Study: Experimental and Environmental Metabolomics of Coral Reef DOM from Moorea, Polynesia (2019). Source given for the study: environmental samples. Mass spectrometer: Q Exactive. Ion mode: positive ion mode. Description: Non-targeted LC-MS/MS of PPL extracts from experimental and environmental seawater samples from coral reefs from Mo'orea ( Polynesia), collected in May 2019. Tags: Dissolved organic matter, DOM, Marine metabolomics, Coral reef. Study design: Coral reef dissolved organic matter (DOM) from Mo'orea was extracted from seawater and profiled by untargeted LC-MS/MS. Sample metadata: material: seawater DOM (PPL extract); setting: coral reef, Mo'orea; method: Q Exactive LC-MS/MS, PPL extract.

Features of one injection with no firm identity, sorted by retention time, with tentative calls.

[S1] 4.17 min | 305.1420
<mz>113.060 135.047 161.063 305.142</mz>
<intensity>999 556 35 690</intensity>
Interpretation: Best ion formula, uncertain: C14H25O5S+. Estimated probability 0.76.
Peak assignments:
m/z 305.142 precursor
m/z 135.047 C5H11O2S+ loss of C9H14O3
m/z 113.060 C6H9O2+ loss of C8H16O3S

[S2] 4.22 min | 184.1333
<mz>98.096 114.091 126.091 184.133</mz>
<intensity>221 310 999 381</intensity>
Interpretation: Ion C10H18NO2+, likely [M+H]+ of C10H17NO2; structure open. Estimated probability 0.80.
Candidates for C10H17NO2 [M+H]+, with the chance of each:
1-(3-oxobutyl)azepan-2-one, CC(=O)CCN1CCCCCC1=O: 0.32
not listed: 0.68
Peak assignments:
m/z 184.133 precursor
m/z 126.091 C7H12NO+ loss of C3H6O
m/z 114.091 C6H12NO+ loss of C4H6O
m/z 98.096 C6H12N+ loss of C4H6O2

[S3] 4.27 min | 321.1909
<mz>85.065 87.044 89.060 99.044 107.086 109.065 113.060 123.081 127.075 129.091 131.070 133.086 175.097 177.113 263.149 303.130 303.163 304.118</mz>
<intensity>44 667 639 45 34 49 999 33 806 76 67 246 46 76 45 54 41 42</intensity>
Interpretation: Ion C15H29O7+, likely [M+H]+ of C15H28O7; structure open. Estimated probability 0.79.
Peak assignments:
m/z 263.149 C12H23O6+ loss of C3H6O
m/z 177.113 C8H17O4+ loss of C7H12O3
m/z 175.097 C8H15O4+ loss of C7H14O3
m/z 133.086 C6H13O3+ loss of C9H16O4
m/z 131.070 C6H11O3+ loss of C9H18O4
m/z 129.091 C7H13O2+ loss of C8H16O5
m/z 127.075 C7H11O2+ loss of C8H18O5
m/z 113.060 C6H9O2+
m/z 109.065 C7H9O+
m/z 99.044 C5H7O2+
m/z 89.060 C4H9O2+
m/z 87.044 C4H7O2+
m/z 85.065 C5H9O+
